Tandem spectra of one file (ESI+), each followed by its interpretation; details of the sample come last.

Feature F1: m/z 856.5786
57.070(9) C4H9+
59.063(5)
71.073(9)
86.096(79) C5H12N+
93.070(7) C7H9+
95.085(8) C7H11+
146.982(96) C2H5NaO4P+
178.965(8)
184.073(100)
210.183(7) C11H25NNaO+
630.027(8)
673.512(11)
767.984(8)
Assignment: Ion formula probably C48H84NNaO8P+. Likely class: Glycerophospholipids. tR 7.5 min.

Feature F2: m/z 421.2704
67.054(5) C5H7+
71.049(11) C4H7O+
71.086(15) C5H11+
80.948(4)
81.070(14) C6H9+
83.086(4) C6H11+
91.054(4) C7H7+
93.070(12) C7H9+
95.085(13) C7H11+
98.984(32) H4O4P+
99.080(4) C6H11O+
107.085(6) C8H11+
121.101(13) C9H13+
135.116(13) C10H15+
155.010(92) C3H8O5P+
161.133(5) C12H17+
179.142(23) C12H19O+
183.041(100) C5H12O5P+
Assignment: Ion formula probably C21H42O6P+. This scan alone may not settle the call. tR 7.3 min.
Ranked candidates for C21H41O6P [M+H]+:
  CPA(18:0/0:0), CCCCCCCCCCCCCCCCCC(=O)OCC1COP(=O)(O)O1 (0.26)
  something else (0.74)

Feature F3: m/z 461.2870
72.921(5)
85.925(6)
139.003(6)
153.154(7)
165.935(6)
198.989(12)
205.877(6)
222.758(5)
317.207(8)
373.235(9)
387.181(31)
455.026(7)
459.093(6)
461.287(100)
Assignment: Ion formula probably C25H42NaO6+. This scan alone may not settle the call. tR 7.3 min.

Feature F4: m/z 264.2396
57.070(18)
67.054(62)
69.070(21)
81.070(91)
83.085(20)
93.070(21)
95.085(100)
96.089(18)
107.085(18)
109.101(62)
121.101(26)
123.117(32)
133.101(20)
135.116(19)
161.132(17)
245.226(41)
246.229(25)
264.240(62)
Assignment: The ion is C18H31O+. Likely class: Fatty Acyls. What was isolated is the M+1 isotope of that ion. tR 7.3 min.

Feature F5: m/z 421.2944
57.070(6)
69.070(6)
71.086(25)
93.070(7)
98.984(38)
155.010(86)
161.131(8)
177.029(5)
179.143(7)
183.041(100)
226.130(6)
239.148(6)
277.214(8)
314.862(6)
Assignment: Ion formula probably C25H41O5+. This scan alone may not settle the call. Some main peaks are unassigned, so the spectrum may be mixed. tR 7.3 min.

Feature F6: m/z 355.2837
55.055(34) C4H7+
67.054(50) C5H7+
69.070(59) C5H9+
81.070(100) C6H9+
83.086(60) C6H11+
95.085(88) C7H11+
97.101(53) C7H13+
107.085(32) C8H11+
109.101(73) C8H13+
121.101(46) C9H13+
123.117(50) C9H15+
135.117(31) C10H15+
149.132(39) C11H17+
161.132(36) C12H17+ (C9H22O4 lost)
245.226(80) C18H29+ (C3H10O4 lost)
263.236(82) C18H31O+ (C3H8O3 lost)
337.272(54)
355.284(37) precursor
Assignment: Ion C21H39O4+, likely [M+H]+ of C21H38O4; structure open. tR 7.4 min.

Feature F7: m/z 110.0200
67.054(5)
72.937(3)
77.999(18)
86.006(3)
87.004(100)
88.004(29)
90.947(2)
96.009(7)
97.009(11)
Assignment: Reads as magnesium adduct ion (MgC2H4N3O+). This scan alone may not settle the call. tR 7.5 min.

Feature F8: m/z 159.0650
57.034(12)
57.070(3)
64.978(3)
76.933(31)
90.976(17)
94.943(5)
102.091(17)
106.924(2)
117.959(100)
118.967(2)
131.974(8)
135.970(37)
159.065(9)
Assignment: Reads as inorganic or metal-containing ion. This scan alone may not settle the call. tR 7.6 min.

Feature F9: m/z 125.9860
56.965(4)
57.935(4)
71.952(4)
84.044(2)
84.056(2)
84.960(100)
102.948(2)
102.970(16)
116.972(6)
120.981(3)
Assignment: Reads as inorganic or metal-containing ion. tR 7.3 min.

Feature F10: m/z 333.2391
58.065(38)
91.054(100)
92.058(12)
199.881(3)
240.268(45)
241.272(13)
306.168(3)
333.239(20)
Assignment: Ion formula probably C19H34NaO3+. Another ion of the same compound would help confirm this. tR 7.4 min.

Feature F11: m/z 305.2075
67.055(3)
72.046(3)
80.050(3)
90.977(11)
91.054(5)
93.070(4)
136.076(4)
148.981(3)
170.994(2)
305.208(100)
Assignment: By mass alone: 93.070 C7H9+, 91.054 C7H7+, 80.050 C5H6N+, 67.055 C5H7+. Commonly read as 91.054 (benzyl or tropylium), though other structures fit. Formula: undetermined. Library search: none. tR 7.4 min.

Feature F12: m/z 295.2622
55.055(32) C4H7+
67.054(45) C5H7+
69.070(69) C5H9+
81.070(83) C6H9+
83.086(62) C6H11+
90.977(39)
95.085(64) C7H11+
97.101(52) C7H13+ (C12H22O2 lost)
107.085(41) C8H11+ (C11H24O2 lost)
109.101(50) C8H13+ (C11H22O2 lost)
121.101(38) C9H13+ (C10H22O2 lost)
123.117(39) C9H15+ (C10H20O2 lost)
135.116(42) C10H15+ (C9H20O2 lost)
147.117(33) C11H15+ (C8H20O2 lost)
149.132(32) C11H17+ (C8H18O2 lost)
161.133(35) C12H17+ (C7H18O2 lost)
245.226(100) C18H29+ (CH6O2 lost)
263.236(91) C18H31O+ (CH4O lost)
Assignment: Tentatively the lipid FA 18:1;O methyl ester (C19H36O3, [M+H-H2O]+). tR 7.5 min.

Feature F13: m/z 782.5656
57.070(6) C4H9+
67.054(4)
69.070(3)
81.070(4) C6H9+
83.085(4)
86.096(40) C5H12N+
93.977(3)
95.085(5) C7H11+
124.914(3)
146.982(100) C2H5NaO4P+
184.072(24)
599.500(14) C37H68NaO4+ (C5H14NO4P lost)
Assignment: Ion C42H82NNaO8P+, likely [M+Na]+ of C42H82NO8P; structure open. Likely class: Glycerophospholipids. tR 7.5 min.

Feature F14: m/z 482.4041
89.060(100)
133.086(62)
177.112(17)
195.122(4)
239.149(4) C10H23O6+
283.174(45) C12H27O7+ (C13H29N lost)
284.178(3)
Assignment: Ion C25H56NO7+, likely [M+NH4]+ of C25H52O7; structure open. Likely class: Organooxygen compounds. tR 7.4 min.
Ranked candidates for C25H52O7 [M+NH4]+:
  CCCCCCCCCCCCCOCCOCCOCCOCCOCCOCCO (0.27)
  CCCCCCCCCCCC(C)OCCOCCOCCOCCOCCOCCO (in silico) (0.08)
  something else (0.65)

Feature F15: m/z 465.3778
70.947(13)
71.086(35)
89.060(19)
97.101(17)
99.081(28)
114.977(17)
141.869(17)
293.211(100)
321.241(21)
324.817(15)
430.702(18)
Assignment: The ion is C25H53O7+. This scan alone may not settle the call. tR 7.4 min.

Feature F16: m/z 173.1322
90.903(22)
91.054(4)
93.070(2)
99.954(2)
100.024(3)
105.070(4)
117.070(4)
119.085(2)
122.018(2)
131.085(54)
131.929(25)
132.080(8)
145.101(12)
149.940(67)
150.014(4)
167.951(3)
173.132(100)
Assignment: The ion is C13H17+. tR 7.3 min.

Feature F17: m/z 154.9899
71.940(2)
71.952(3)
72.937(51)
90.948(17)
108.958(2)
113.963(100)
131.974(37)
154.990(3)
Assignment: Reads as inorganic or metal-containing ion. tR 7.5 min.

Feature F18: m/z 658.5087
87.044(6) C4H7O2+
89.060(100) C4H9O2+
131.070(3)
133.086(65) C6H13O3+
177.112(17) C8H17O4+
221.137(2)
459.281(7) C20H43O11+ (C13H29N lost)
Assignment: Ion C33H72NO11+, likely [M+NH4]+ of C33H68O11; structure open. Likely class: Organooxygen compounds. tR 7.3 min.
Ranked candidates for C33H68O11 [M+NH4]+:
  C13-Alcohol-10-ethoxylate, CCCCCCCCCCCCCOCCOCCOCCOCCOCCOCCOCCOCCOCCOCCO (0.23)
  CCCCCCCCCCCC(C)OCCOCCOCCOCCOCCOCCOCCOCCOCCOCCO (0.20)
  CC(C)CCCCCCCCCCOCCOCCOCCOCCOCCOCCOCCOCCOCCOCCO (0.05)
  something else (0.52)

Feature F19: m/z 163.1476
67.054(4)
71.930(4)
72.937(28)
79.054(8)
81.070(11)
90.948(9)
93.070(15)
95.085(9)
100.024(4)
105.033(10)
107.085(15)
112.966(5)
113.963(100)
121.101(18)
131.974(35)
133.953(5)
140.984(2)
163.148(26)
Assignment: Ion formula probably C12H19+. Some main peaks are unassigned, so the spectrum may be mixed. tR 7.4 min.

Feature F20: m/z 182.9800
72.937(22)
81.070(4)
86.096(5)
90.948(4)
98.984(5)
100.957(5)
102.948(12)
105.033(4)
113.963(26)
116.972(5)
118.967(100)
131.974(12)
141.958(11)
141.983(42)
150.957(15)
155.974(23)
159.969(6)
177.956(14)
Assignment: Reads as inorganic or metal-containing ion. tR 7.5 min.

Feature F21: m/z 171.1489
55.055(3) C4H7+ (C5H12N2O lost)
72.045(66) C3H6NO+ (C6H13N lost)
72.937(9)
83.086(17) C6H11+ (C3H8N2O lost)
85.025(2)
88.953(10)
89.071(82) C3H9N2O+ (C6H10 lost)
89.940(3)
93.070(2)
97.077(2)
107.950(2)
116.972(8)
125.961(4)
130.966(13)
147.969(3)
148.977(24)
149.012(3)
171.149(100) precursor
Assignment: Tentatively 3-Cyclohexyl-1,1-dimethylurea, CN(C)C(=O)NC1CCCCC1 (C9H18N2O, [M+H]+). tR 7.5 min.
Ranked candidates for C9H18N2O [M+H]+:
  3-Cyclohexyl-1,1-dimethylurea, CN(C)C(=O)NC1CCCCC1 (0.58)
  something else (0.42)

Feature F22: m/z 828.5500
67.055(3)
86.096(40) C5H12N+
103.996(4)
104.107(3)
105.071(3)
125.000(4)
140.067(3)
146.982(32) C2H5NaO4P+
184.073(100)
317.093(3)
575.898(3)
645.478(11)
Assignment: Ion formula probably C46H80NNaO8P+. Likely class: Glycerophospholipids. tR 7.5 min.

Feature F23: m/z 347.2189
80.948(4)
209.115(2)
329.208(73) C19H30NaO3+ (H2O lost)
330.212(10)
347.219(100) precursor
Assignment: Ion C19H32NaO4+, likely [M+Na]+ of C19H32O4; structure open. tR 7.3 min.

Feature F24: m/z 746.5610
87.044(13) C4H7O2+
89.060(100) C4H9O2+
131.070(3)
133.086(58) C6H13O3+
177.112(17) C8H17O4+
184.074(12) C9H12O4+•
221.139(3)
224.809(3)
507.123(3)
715.101(3)
Assignment: Ion formula probably C37H80NO13+. Likely class: Organooxygen compounds. tR 7.3 min.
Ranked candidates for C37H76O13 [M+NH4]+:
  CCCCCCCCCCCCCOCCOCCOCCOCCOCCOCCOCCOCCOCCOCCOCCOCCO (0.16)
  CCCCCCCCCCCC(C)OCCOCCOCCOCCOCCOCCOCCOCCOCCOCCOCCOCCO (in silico) (0.06)
  something else (0.78)

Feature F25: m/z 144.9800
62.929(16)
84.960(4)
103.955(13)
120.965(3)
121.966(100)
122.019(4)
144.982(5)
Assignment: Reads as inorganic or metal-containing ion. tR 7.6 min.

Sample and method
Species: Mus musculus
Acquired on: Q Exactive
Preparation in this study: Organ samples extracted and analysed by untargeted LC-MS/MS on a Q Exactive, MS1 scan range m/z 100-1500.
Sex: female
Data set: ABX 3D Mouse Plates 22-28
Accession: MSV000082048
